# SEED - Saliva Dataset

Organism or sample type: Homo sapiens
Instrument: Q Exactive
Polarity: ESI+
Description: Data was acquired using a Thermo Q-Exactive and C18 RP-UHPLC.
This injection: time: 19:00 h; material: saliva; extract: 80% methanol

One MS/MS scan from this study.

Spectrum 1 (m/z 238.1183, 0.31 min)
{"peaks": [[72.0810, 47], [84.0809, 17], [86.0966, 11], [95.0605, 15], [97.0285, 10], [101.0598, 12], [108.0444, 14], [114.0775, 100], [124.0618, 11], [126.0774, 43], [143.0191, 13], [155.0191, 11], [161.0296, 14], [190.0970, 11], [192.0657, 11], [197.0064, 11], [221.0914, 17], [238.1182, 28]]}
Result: Losses from the precursor: NH3 to 221.0914. Small ions: 108.0444 C6H6NO+, 101.0598 C5H9O2+, 97.0285 C5H5O2+, 95.0605 C5H7N2+, 86.0966 C5H12N+, 84.0809 C5H10N+, 72.0810 C4H10N+. Often a marker: 84.0809 (lysine or pipecolate immonium); isomers are possible.
